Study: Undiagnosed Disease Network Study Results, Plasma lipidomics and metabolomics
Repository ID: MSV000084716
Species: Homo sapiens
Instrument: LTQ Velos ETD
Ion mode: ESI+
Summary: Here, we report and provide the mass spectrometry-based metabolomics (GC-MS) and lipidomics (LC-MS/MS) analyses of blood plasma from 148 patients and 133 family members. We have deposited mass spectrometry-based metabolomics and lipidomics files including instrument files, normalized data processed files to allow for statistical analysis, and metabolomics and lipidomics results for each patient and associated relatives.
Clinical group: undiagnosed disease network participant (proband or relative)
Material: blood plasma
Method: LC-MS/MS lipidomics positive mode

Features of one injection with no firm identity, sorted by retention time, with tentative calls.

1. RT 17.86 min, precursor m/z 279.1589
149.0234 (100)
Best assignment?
C16H23O4+; most likely C16H22O4 as [M+H]+. No structure assigned. This scan alone may not settle the call.
Annotated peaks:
- 149.0234 = C8H5O3+
Candidates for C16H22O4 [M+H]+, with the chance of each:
- Dibutyl phthalate, CCCCOC(=O)c1ccccc1C(=O)OCCCC: 0.25
- Diisobutyl phthalate, CC(C)COC(=O)c1ccccc1C(=O)OCC(C)C: 0.07
- Octyl hydrogen phthalate, CCCCCCCCOC(=O)c1ccccc1C(=O)O: 0.06
- not listed: 0.62

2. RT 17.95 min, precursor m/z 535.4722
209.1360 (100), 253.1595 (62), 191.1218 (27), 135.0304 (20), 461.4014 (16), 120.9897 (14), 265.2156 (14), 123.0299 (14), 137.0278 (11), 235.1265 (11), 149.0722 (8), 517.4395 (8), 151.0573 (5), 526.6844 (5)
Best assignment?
Composition C34H63O4+; not identified further. This scan alone may not settle the call. Much of the strong signal is not assigned to this ion.

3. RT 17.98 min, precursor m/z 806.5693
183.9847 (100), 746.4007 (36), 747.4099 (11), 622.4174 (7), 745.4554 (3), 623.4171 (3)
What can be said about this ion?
Composition C46H81NO8P+; not identified further. This scan alone may not settle the call. Much of the strong signal is not assigned to this ion.

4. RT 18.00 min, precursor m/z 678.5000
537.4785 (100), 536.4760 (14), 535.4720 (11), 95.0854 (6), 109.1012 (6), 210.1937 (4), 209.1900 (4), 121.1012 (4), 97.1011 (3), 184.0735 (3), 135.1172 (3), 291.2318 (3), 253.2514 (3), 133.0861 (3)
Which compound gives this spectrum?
Fragments with one fitting formula: 109.1012 C8H13+, 95.0854 C7H11+. Formula: undetermined. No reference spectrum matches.

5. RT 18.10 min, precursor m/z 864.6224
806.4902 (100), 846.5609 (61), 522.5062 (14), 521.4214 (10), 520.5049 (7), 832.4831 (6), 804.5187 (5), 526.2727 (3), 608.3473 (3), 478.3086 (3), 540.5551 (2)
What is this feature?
Ion formula probably C46H88NO13+. What was isolated is the M+2 isotope of that ion.

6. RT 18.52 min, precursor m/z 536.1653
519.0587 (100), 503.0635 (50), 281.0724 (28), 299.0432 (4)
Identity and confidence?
Likely siloxane background ion. This scan alone may not settle the call.

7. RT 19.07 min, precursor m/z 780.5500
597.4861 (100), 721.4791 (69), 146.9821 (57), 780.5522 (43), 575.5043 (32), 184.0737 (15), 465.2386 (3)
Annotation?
C42H80NNaO8P+; most likely C42H80NO8P as [M+Na]+. No structure assigned.
Annotated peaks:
- 780.5522 = C42H80NNaO8P+ (precursor)
- 721.4791 = C39H71NaO8P+ loss of C3H9N
- 575.5043 = C37H67O4+
- 146.9821 = C2H5NaO4P+

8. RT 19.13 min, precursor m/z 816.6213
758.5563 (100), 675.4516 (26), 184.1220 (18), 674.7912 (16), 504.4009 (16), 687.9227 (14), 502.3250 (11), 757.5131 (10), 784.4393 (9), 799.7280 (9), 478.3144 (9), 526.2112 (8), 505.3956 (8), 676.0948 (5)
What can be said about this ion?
Ion formula probably C44H87N3O8P+. Another ion of the same compound would help confirm this.
Annotated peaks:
- 758.5563 = C41H79N2O8P+•
- 502.3250 = C21H49N3O8P+

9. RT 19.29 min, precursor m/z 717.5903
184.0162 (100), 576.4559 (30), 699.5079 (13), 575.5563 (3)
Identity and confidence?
Likely the lipid SM 35:1;O2 (C40H81N2O6P, [M+H]+).
Annotated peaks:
- 184.0162 = C7H7NO3P+

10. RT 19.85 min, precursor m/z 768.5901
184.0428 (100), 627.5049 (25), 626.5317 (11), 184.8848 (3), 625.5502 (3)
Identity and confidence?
Ion formula probably C44H83NO7P+. This scan alone may not settle the call.

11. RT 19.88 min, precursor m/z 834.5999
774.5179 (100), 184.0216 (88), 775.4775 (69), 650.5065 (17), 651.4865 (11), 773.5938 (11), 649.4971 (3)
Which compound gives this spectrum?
Ion formula probably C48H85NO8P+. This scan alone may not settle the call.

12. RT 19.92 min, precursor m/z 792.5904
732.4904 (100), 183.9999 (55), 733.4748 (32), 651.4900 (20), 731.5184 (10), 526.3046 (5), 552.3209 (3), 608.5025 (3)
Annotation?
Ion formula probably C46H83NO7P+. Much of the strong signal is not assigned to this ion.

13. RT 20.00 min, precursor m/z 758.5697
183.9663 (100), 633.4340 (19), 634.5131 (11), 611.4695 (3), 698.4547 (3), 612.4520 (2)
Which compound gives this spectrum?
Composition C42H81NO8P+; not identified further. This scan alone may not settle the call. Much of the strong signal is not assigned to this ion.

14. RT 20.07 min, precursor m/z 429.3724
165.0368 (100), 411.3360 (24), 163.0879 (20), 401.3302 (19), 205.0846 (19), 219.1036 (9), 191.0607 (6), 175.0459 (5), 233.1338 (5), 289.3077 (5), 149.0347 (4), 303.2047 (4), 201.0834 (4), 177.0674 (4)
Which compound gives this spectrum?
Composition C29H49O2+; not identified further. This scan alone may not settle the call. Much of the strong signal is not assigned to this ion.

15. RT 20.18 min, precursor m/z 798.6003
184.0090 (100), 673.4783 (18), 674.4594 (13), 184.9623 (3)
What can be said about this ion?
Ion formula probably C45H85NO8P+. This scan alone may not settle the call.
